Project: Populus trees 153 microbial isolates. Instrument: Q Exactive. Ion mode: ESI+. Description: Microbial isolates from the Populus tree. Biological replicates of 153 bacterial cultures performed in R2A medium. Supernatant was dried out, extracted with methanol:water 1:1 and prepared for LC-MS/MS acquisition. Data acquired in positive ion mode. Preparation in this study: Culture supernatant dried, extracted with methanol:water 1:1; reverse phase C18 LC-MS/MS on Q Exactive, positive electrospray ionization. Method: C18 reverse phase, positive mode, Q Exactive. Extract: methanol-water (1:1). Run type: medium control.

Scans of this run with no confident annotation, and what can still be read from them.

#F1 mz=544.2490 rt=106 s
# Strong (>10%)
129.1023; 173.1286 [C8H17N2O2+]; 182.0813 [C9H12NO3+]; 197.1285 [C10H17N2O2+]; 201.1234 [C9H17N2O3+]; 215.1393 [C10H19N2O3+]; 225.1236 [C11H17N2O3+]; 243.1342 [C11H19N2O4+]; 281.1498 [C14H21N2O4+]; 299.1602 [C14H23N2O5+]
Result: Best ion formula, uncertain: C24H38N3O11+. Estimated probability 0.88.

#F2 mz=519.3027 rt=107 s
# Strong (>10%)
147.1128 [C6H15N2O2+]; 357.2497 [C17H33N4O4+]; 381.2496; 435.2602; 436.2077; 447.2601; 465.2708 [C23H37N4O6+ loss of 3 H2O]; 466.2188; 483.2812 [C23H39N4O7+ loss of 2 H2O]; 484.2291
Result: Ion C23H43N4O9+, likely [M+H]+ of C23H42N4O9; structure open. Estimated probability 0.91.

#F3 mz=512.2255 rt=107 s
# Strong (>10%)
150.0584 [C5H12NO2S+]; 173.1285 [C8H17N2O2+]; 197.1284 [C10H17N2O2+]; 201.1234 [C9H17N2O3+]; 215.1392 [C10H19N2O3+]; 225.1235 [C11H17N2O3+]; 243.1341 [C11H19N2O4+]; 249.1266; 252.0979 [C11H14N3O4+]; 299.1603 [C14H23N2O5+]
Result: Ion C20H38N3O10S+, likely [M+H]+ of C20H37N3O10S; structure open. Estimated probability 0.87.

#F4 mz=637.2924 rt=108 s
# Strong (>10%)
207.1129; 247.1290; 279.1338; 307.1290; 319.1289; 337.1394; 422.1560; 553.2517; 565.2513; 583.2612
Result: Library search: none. Formula: undetermined. Mass differences fit 3 H2O to 583.2612.

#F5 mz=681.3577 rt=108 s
# Strong (>10%)
255.1340 [C12H19N2O4+]; 465.2710; 489.2706; 507.2815 [C25H39N4O7+]; 543.3008; 573.2918; 591.3027; 597.3178; 609.3144; 627.3250 [C30H43N8O7+ loss of 3 H2O]
Result: Ion C30H49N8O10+, likely [M+H]+ of C30H48N8O10; structure open. A better scan would help confirm this. Estimated probability 0.72.

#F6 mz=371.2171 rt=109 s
# Strong (>10%)
102.0550 [C4H8NO2+]; 116.0707 [C5H10NO2+]; 129.1022; 130.0500 [C5H8NO3+]; 148.0604 [C5H10NO4+]; 164.1071 [C10H14NO+]; 196.1332 [C11H18NO2+]; 197.1285 [C10H17N2O2+]; 215.1393 [C10H19N2O3+]; 323.1967 [C17H27N2O4+ loss of CH4O2]
Result: Best ion formula, uncertain: C18H31N2O6+. Estimated probability 0.56.

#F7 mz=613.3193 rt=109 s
# Strong (>10%)
187.1076 [C8H15N2O3+]; 189.0869 [C7H13N2O4+]; 451.2668 [C21H35N6O5+]; 493.2768; 613.3192 [C27H45N6O10+ (precursor)]
# Weak (<10%)
110.0713 [C5H8N3+]; 129.1022; 159.1129 [C7H15N2O2+]; 175.1189 [C6H15N4O2+]; 577.2988 [C27H41N6O8+ loss of 2 H2O]
Result: Best ion formula, uncertain: C27H45N6O10+. Estimated probability 0.59.

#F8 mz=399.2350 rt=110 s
# Strong (>10%)
268.1406 [C11H18N5O3+]; 279.1317 [C12H17N5O3+•]; 286.1511 [C11H20N5O4+]; 399.2352 [C17H31N6O5+ (precursor)]
# Weak (<10%)
129.1022; 237.1214 [C10H15N5O2+•]; 241.1547 [C12H21N2O3+]; 251.1140 [C11H15N4O3+]; 261.1212; 356.2175
Result: Best ion formula, uncertain: C17H31N6O5+. Estimated probability 0.64.

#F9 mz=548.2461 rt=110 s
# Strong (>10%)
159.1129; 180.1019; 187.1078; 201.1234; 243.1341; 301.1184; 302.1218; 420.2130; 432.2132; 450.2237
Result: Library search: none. Candidate ion formulas, none certain: C23H38N3O12+ (97% of fragment height). Small ions: 159.1129 C7H15N2O2+.

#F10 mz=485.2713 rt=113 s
# Strong (>10%)
175.1190 [C6H15N4O2+]; 371.2403 [C16H31N6O4+]; 372.2435; 485.2720 [C21H37N6O7+ (precursor)]
# Weak (<10%)
197.1284; 212.0918 [C10H14NO4+]; 229.1547; 311.1602 [C15H23N2O5+]; 353.2299 [C16H29N6O3+]; 354.2136
Result: Best ion formula, uncertain: C21H37N6O7+. Estimated probability 0.59.

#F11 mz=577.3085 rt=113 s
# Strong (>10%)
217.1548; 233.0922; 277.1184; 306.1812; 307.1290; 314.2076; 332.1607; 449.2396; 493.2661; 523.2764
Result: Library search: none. Candidate ion formulas, none certain: C25H45N4O11+ (91% of fragment height). If right, neutral C25H44N4O11, [M+H]+. Under C25H45N4O11+: main product ions: 523.2764 C25H39N4O8+, 314.2076 C15H28N3O4+, 307.1290 C15H19N2O5+, 306.1812 C16H24N3O3+, 277.1184 C14H17N2O4+, 233.0922 C12H13N2O3+, 217.1548 C10H21N2O3+. Mass differences fit 3 H2O to 523.2764.

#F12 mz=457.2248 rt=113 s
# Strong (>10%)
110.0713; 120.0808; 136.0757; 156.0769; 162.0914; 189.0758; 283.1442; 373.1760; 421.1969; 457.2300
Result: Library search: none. Formula: undetermined. Small ions: 156.0769 C6H10N3O2+, 136.0757 C8H10NO+, 110.0713 C5H8N3+. Commonly read as 136.0757 (tyrosine immonium), 110.0713 (histidine immonium), though other structures fit.

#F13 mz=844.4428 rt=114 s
# Strong (>10%)
227.1028 [C10H15N2O4+]; 310.1399 [C14H20N3O5+]; 328.1504 [C14H22N3O6+]; 376.2191 [C15H30N5O6+]; 438.1984; 456.2090; 584.3048; 602.3148; 603.3183; 844.4421 [C36H62N9O14+ (precursor)]
Result: Best ion formula, uncertain: C36H62N9O14+. Estimated probability 0.68.

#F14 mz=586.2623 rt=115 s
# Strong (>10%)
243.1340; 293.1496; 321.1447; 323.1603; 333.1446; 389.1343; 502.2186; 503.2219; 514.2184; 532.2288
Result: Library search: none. Formula: undetermined.

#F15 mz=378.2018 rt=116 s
# Strong (>10%)
112.0757 [C6H10NO+]; 136.0758 [C8H10NO+]; 201.1234 [C9H17N2O3+]; 215.1392 [C10H19N2O3+]; 233.1286 [C13H17N2O2+]; 257.1497 [C12H21N2O4+]; 261.1235 [C14H17N2O3+]; 341.1710
# Weak (<10%)
359.1815; 378.2023 [C19H28N3O5+ (precursor)]
Result: Tentatively Tyr-Pro-Val, CC(C)C(NC(=O)C1CCCN1C(=O)C(N)Cc1ccc(O)cc1)C(=O)O or a related isomer (C19H27N3O5, [M+H]+). Estimated probability 0.51.
Possible structures for C19H27N3O5 [M+H]+ (probability): Tyr-Pro-Val, CC(C)C(NC(=O)C1CCCN1C(=O)C(N)Cc1ccc(O)cc1)C(=O)O (0.14) | not listed (0.86)
